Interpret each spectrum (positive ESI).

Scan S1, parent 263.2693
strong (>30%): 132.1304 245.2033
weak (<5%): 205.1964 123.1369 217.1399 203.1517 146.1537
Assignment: Ion formula probably C14H35N2O2+. A better scan would help confirm this. Much of the strong signal is not assigned to this ion. RT = 571 s

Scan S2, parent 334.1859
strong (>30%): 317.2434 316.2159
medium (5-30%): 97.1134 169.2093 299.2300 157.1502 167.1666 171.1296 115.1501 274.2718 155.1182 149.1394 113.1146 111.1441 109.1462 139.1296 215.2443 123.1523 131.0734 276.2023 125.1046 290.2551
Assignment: Low-mass fragments fit 155.1182 C8H15N2O+, 149.1394 C5H17N4O+. RT = 577 s

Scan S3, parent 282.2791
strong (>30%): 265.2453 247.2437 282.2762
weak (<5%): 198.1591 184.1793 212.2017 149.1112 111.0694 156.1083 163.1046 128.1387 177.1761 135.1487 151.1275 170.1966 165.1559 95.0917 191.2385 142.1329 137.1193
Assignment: Composition C18H36NO+; not identified further. A better scan would help confirm this. Much of the strong signal is not assigned to this ion. RT = 583 s

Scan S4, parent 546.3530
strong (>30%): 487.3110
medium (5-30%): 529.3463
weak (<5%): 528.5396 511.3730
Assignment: Composition C26H54NNaO7P+; not identified further. A better scan would help confirm this. Much of the strong signal is not assigned to this ion. RT = 560 s

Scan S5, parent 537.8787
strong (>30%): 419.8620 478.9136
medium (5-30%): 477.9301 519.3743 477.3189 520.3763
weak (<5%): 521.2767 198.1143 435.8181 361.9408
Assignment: Likely inorganic or metal-containing ion. A better scan would help confirm this. (p = 0.78). RT = 549 s

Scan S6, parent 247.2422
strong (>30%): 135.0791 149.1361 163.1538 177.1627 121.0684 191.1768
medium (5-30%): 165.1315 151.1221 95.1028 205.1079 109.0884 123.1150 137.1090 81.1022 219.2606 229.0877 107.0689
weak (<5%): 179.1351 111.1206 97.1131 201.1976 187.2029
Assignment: Composition C18H31+; not identified further. A better scan would help confirm this. Much of the strong signal is not assigned to this ion. RT = 581 s

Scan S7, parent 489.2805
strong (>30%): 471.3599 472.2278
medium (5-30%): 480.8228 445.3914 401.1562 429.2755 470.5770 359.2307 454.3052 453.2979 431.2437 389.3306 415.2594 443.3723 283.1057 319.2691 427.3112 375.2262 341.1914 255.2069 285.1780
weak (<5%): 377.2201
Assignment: Ion formula probably C26H42NaO7+. A better scan would help confirm this. RT = 572 s

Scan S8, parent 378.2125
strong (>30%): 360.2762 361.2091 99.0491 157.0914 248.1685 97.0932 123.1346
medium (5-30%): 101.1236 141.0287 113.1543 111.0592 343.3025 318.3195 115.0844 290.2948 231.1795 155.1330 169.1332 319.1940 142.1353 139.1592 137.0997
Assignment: Ion formula probably C17H32NO8+. A better scan would help confirm this. RT = 587 s

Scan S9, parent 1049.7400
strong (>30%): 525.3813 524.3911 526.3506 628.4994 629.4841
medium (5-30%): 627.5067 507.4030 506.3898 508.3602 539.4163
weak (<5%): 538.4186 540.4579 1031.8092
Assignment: Composition C52H109N2O14P2+; not identified further. What was isolated is the M+2 isotope of that ion. RT = 554 s

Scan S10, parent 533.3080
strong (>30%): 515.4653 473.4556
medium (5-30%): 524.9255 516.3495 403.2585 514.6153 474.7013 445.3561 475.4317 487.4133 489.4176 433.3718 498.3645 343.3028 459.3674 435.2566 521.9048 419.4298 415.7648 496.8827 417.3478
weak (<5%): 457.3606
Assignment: Ion formula probably C30H45O8+. A better scan would help confirm this. RT = 564 s

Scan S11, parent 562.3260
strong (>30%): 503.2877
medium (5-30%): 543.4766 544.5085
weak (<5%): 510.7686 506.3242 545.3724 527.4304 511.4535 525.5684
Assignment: Tentatively the lipid LPC 18:0 (C26H54NO7P, [M+K]+). A better scan would help confirm this. (p = 0.53). RT = 555 s.
Fragment ions: 503.2877: C24H49KO6P+ loss of C2H5NO

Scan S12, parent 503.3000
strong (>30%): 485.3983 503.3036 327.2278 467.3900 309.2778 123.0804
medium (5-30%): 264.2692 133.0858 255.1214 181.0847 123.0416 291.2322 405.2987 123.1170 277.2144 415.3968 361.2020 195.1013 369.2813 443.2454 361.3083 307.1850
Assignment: Ion formula probably C29H43O7+. A better scan would help confirm this. RT = 592 s

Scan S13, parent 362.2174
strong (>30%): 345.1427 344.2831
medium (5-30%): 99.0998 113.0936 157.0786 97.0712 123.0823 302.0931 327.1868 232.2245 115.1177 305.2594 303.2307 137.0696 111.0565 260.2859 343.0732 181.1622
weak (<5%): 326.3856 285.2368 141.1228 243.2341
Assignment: Composition C17H32NO7+; not identified further. A better scan would help confirm this. RT = 588 s

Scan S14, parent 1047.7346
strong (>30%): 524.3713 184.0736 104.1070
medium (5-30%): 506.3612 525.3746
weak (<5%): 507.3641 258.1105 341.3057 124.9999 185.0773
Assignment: Composition C52H109N2O14P2+; not identified further. (p = 0.99). RT = 550 s.
Fragment ions: 184.0736: C5H15NO4P+; 104.1070: C5H14NO+

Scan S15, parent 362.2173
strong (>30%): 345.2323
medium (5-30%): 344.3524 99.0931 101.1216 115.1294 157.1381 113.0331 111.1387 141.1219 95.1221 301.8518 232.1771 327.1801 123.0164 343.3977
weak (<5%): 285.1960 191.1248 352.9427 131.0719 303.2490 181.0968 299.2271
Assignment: Composition C17H32NO7+; not identified further. A better scan would help confirm this. RT = 557 s

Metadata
Mass spectrometer: LTQ Velos ETD
Sample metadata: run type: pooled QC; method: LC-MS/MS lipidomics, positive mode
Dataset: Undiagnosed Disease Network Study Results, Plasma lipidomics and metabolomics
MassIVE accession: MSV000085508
